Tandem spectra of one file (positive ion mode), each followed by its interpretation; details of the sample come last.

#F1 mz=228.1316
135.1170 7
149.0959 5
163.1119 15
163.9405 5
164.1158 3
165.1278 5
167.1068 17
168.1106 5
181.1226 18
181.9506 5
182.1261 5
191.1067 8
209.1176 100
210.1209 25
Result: Ion C12H19O4+, likely [M+H]+ of C12H18O4; structure open. What was isolated is the M+1 isotope of that ion. Retention time: 3.6 min.

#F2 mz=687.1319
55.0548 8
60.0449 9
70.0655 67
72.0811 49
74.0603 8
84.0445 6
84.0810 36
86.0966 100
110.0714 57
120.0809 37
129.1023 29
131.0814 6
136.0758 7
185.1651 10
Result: Fragments with one fitting formula: 136.0758 C8H10NO+, 131.0814 C5H11N2O2+, 129.1023 C6H13N2O+, 120.0809 C8H10N+, 110.0714 C5H8N3+, 86.0966 C5H12N+, 84.0810 C5H10N+, 84.0445 C4H6NO+, 74.0603 C3H8NO+, 72.0811 C4H10N+, 70.0655 C4H8N+, 60.0449 C2H6NO+, 55.0548 C4H7+. Often a marker: 120.0809 (phenylalanine immonium), 110.0714 (histidine immonium), 86.0966 (leucine or isoleucine immonium); isomers are possible. Formula candidates: C18H31N4O24+ 0.10. Retention time: 4.4 min.

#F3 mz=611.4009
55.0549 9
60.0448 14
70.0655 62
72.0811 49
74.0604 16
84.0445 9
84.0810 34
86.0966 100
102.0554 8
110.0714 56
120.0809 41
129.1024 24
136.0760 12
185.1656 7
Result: Fragments with one fitting formula: 136.0760 C8H10NO+, 129.1024 C6H13N2O+, 120.0809 C8H10N+, 110.0714 C5H8N3+, 102.0554 C4H8NO2+, 86.0966 C5H12N+, 84.0810 C5H10N+, 84.0445 C4H6NO+, 74.0604 C3H8NO+, 72.0811 C4H10N+, 70.0655 C4H8N+, 60.0448 C2H6NO+, 55.0549 C4H7+. Often a marker: 120.0809 (phenylalanine immonium), 110.0714 (histidine immonium), 86.0966 (leucine or isoleucine immonium); isomers are possible. Formula candidates: C31H55N4O8+ 0.10. Retention time: 4.3 min.

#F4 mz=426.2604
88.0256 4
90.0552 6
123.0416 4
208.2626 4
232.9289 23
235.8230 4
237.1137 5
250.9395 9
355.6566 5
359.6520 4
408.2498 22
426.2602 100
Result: Precursor loses H2O to 408.2498. Fragments with one fitting formula: 90.0552 C3H8NO2+. Retention time: 3.9 min.

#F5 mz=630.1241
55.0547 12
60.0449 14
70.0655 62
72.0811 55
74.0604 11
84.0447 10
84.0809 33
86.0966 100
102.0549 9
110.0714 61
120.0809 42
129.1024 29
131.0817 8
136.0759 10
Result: Fragments with one fitting formula: 136.0759 C8H10NO+, 131.0817 C5H11N2O2+, 129.1024 C6H13N2O+, 120.0809 C8H10N+, 110.0714 C5H8N3+, 102.0549 C4H8NO2+, 86.0966 C5H12N+, 84.0809 C5H10N+, 84.0447 C4H6NO+, 74.0604 C3H8NO+, 72.0811 C4H10N+, 70.0655 C4H8N+, 60.0449 C2H6NO+, 55.0547 C4H7+. Often a marker: 120.0809 (phenylalanine immonium), 110.0714 (histidine immonium), 86.0966 (leucine or isoleucine immonium); isomers are possible. Retention time: 4.4 min.

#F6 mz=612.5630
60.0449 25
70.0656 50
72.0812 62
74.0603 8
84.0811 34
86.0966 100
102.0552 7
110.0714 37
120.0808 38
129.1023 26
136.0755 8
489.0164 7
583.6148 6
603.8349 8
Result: Fragments with one fitting formula: 129.1023 C6H13N2O+, 120.0808 C8H10N+, 110.0714 C5H8N3+, 102.0552 C4H8NO2+, 86.0966 C5H12N+, 84.0811 C5H10N+, 74.0603 C3H8NO+, 72.0812 C4H10N+, 70.0656 C4H8N+, 60.0449 C2H6NO+. Often a marker: 120.0808 (phenylalanine immonium), 110.0714 (histidine immonium), 86.0966 (leucine or isoleucine immonium); isomers are possible. Retention time: 4.4 min.

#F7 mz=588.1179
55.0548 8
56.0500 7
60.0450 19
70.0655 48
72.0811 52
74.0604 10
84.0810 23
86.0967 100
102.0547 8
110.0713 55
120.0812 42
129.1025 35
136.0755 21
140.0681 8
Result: Fragments with one fitting formula: 129.1025 C6H13N2O+, 120.0812 C8H10N+, 110.0713 C5H8N3+, 102.0547 C4H8NO2+, 86.0967 C5H12N+, 84.0810 C5H10N+, 74.0604 C3H8NO+, 72.0811 C4H10N+, 70.0655 C4H8N+, 60.0450 C2H6NO+, 56.0500 C3H6N+, 55.0548 C4H7+. Often a marker: 120.0812 (phenylalanine immonium), 110.0713 (histidine immonium), 86.0967 (leucine or isoleucine immonium); isomers are possible. Retention time: 4.4 min.

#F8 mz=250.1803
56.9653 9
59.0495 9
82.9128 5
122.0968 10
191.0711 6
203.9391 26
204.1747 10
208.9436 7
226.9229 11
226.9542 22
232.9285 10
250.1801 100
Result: Tentative composition C15H24NO2+. Retention time: 3.3 min.
